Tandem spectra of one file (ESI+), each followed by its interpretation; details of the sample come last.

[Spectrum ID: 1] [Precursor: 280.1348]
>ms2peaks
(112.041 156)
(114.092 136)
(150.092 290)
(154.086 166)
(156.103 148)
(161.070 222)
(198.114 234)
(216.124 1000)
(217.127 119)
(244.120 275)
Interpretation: Fragments with one fitting formula: 156.103 C8H14NO2+. Candidate ion formulas, none certain: C10H22N3O4S+ (score 0.11, explains 73%). tR 5.4 min.

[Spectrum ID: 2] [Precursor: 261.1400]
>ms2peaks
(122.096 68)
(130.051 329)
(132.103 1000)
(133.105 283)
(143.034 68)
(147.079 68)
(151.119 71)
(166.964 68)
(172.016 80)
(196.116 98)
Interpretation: Candidate ion formulas, none certain: C10H21N4O2S+ (score 0.13, explains 65%). tR 7.0 min.

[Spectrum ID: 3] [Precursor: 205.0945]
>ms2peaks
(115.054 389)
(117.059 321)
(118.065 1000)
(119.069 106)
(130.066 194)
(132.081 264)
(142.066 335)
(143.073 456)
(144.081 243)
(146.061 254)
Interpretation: No confident match or formula. tR 13.1 min.

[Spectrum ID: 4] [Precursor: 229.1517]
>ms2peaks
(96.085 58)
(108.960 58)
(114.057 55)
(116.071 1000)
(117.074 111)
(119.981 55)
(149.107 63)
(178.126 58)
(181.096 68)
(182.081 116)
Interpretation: Unassigned. tR 14.5 min.

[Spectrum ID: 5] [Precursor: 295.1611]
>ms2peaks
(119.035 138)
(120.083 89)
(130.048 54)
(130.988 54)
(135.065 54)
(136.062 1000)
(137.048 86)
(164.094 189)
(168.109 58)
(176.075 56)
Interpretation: No annotation. tR 14.7 min.

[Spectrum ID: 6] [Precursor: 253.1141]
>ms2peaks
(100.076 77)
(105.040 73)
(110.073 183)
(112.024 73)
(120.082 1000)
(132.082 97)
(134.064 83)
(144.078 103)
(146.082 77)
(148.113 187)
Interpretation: Fragments with one fitting formula: 148.113 C10H14N+, 132.082 C9H10N+, 120.082 C8H10N+. Commonly read as 120.082 (phenylalanine immonium), though other structures fit. Candidate ion formulas, none certain: C11H17N4OS+ (score 0.09, explains 70%). tR 14.8 min.

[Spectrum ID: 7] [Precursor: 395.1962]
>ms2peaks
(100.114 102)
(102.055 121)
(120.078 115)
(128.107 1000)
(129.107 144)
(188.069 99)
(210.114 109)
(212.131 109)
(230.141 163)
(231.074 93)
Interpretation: Fragments with one fitting formula: 102.055 C4H8NO2+. tR 15.4 min.

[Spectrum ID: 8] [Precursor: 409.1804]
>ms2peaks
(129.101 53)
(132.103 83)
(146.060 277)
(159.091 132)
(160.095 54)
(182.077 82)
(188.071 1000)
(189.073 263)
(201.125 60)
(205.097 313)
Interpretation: Tentative composition C23H25N2O5+. tR 15.5 min.
Peak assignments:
  129.101 C6H13N2O+
  132.103 C6H14NO2+
  146.060 C9H8NO+
  159.091 C10H11N2+
  188.071 C11H10NO2+
  201.125 C9H17N2O3+
  205.097 C11H13N2O2+
Candidates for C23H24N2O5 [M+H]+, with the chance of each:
  O=C(O)CCc1ccc(CCC(=O)NC(Cc2c[nH]c3ccccc23)C(=O)O)cc1 (in silico): 11%
  something else: 89%

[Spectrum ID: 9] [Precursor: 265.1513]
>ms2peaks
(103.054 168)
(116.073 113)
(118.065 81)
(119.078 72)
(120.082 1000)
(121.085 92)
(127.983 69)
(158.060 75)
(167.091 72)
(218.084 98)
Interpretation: Fragments with one fitting formula: 120.082 C8H10N+. Commonly read as 120.082 (phenylalanine immonium), though other structures fit. tR 15.8 min.

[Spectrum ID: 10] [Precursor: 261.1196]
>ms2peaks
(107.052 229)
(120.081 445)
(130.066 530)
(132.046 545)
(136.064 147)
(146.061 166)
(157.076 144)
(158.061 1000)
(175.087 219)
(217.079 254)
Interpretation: Fragments with one fitting formula: 130.066 C9H8N+. Commonly read as 130.066 (indole methylene), though other structures fit. Candidate ion formulas, none certain: C13H17N4S+ (score 0.15, explains 72%). tR 16.1 min.

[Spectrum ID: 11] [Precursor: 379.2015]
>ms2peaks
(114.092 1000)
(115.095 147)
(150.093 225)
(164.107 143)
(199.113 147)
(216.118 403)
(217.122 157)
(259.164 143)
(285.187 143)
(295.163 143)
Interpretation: Unassigned. tR 16.4 min.

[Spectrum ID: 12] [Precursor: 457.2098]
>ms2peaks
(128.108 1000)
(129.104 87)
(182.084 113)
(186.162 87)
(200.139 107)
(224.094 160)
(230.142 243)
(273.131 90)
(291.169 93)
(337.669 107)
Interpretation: No confident match or formula. tR 17.0 min.

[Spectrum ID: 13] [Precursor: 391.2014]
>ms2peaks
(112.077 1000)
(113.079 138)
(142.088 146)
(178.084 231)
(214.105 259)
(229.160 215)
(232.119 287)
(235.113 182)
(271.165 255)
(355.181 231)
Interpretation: Neutral losses: 2 H2O to 355.181. Fragments with one fitting formula: 142.088 C7H12NO2+. tR 17.2 min.

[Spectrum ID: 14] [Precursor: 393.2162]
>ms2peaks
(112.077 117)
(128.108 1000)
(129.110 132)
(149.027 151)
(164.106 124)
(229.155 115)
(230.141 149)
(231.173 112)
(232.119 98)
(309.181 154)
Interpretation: Fragments with one fitting formula: 128.108 C7H14NO+, 112.077 C6H10NO+. tR 17.4 min.

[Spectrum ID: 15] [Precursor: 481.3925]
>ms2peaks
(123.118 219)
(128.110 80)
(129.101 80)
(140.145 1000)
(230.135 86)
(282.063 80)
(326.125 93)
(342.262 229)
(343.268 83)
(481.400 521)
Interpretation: Fragments with one fitting formula: 140.145 C9H18N+, 123.118 C9H15+. tR 18.4 min.

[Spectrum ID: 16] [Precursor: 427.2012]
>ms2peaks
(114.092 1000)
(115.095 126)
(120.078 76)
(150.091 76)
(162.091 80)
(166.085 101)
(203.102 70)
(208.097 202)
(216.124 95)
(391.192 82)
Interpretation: Candidate ion formulas, none certain: C20H32N2O6P+ (score 0.15, explains 86%); C22H27N4O5+ (score 0.09, explains 86%). tR 18.5 min.

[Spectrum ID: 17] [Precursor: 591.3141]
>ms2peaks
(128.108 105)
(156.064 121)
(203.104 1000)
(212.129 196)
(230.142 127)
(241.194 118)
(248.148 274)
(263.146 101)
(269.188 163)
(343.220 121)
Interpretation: Candidate ion formulas, none certain: C31H47N2O7S+ (score 0.09, explains 92%). tR 18.6 min.

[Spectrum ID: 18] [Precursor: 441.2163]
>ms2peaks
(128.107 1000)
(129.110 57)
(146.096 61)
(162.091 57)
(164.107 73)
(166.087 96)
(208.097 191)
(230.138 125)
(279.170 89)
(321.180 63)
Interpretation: Candidate ion formulas, none certain: C23H29N4O5+ (score 0.15, explains 88%). tR 19.7 min.

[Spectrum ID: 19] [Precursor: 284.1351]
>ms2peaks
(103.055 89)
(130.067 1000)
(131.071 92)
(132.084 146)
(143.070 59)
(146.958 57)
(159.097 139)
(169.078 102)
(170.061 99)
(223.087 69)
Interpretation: Fragments with one fitting formula: 103.055 C8H7+. Candidate ion formulas, none certain: C14H22NO3S+ (score 0.09, explains 58%). tR 20.2 min.

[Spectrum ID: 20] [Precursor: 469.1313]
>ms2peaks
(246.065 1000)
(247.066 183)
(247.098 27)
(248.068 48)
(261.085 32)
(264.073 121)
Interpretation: Candidate ion formulas, none certain: C16H25N2O14+ (score 0.08, explains 100%). tR 22.9 min.

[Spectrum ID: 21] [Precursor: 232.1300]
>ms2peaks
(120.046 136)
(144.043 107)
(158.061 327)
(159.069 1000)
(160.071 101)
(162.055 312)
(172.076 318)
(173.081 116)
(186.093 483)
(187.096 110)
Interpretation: No confident match or formula. tR 23.1 min.

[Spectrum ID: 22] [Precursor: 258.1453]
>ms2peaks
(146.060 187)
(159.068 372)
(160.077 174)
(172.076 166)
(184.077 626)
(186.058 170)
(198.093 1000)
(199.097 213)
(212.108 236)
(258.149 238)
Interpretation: Likely calcium adduct ion: CaC14H22N2+. tR 25.4 min.

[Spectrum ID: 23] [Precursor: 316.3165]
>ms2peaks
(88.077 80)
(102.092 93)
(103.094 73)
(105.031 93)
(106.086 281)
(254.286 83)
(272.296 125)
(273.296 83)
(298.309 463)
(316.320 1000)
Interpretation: Fragments with one fitting formula: 106.086 C4H12NO2+, 88.077 C4H10NO+. tR 25.6 min.

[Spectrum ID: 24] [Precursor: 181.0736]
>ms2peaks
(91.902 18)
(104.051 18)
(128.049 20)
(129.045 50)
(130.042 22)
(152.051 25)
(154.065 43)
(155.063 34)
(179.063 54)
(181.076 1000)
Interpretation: Unassigned. tR 26.8 min.

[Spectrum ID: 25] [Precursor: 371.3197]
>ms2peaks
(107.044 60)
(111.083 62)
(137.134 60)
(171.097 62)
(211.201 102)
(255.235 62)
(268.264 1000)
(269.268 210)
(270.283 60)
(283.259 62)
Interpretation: Fragments with one fitting formula: 137.134 C10H17+. Candidate ion formulas, none certain: C23H39N4+ (score 0.12, explains 45%). tR 28.0 min.

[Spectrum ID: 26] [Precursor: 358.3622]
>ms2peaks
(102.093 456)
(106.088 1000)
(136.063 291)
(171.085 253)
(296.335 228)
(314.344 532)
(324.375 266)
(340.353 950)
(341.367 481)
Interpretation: Neutral losses: H2S to 324.375. Fragments with one fitting formula: 106.088 C4H12NO2+. tR 28.4 min.

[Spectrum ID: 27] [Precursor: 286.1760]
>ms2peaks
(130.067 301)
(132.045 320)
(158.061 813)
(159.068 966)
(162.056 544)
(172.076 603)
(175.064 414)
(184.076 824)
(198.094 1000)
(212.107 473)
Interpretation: Not annotated. tR 29.2 min.

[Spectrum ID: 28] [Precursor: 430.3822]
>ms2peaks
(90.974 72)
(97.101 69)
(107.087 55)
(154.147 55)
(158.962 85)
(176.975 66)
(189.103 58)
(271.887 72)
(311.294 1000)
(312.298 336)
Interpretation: Candidate ion formulas, none certain: C27H48N3O+ (score 0.65, explains 62%). Top candidate: [M+H]+ of C27H47N3O. If C27H48N3O+: fragment formulas: 189.103 C11H13N2O+, 107.087 C8H11+, 97.101 C7H13+. tR 29.2 min.

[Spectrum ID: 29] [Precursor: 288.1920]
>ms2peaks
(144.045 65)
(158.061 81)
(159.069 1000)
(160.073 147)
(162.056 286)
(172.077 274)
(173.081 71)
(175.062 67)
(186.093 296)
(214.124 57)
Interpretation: Candidate ion formulas, none certain: C13H26N3O4+ (score 0.47, explains 50%). tR 29.8 min.

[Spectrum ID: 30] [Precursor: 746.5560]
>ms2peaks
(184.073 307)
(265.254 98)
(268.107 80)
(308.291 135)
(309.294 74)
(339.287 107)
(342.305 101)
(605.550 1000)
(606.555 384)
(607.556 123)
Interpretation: Unassigned. tR 33.4 min.

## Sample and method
Sample origin: Pseudomonas aeruginosa
Mass spectrometer: maXis
Preparation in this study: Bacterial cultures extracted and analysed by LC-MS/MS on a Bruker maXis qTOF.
Strain: PAO1
Treatment: phenazine-1-carboxamide
Genotype: wild type
Title: Paeruginosa PAO1 - PhzF2 metabolomics
MassIVE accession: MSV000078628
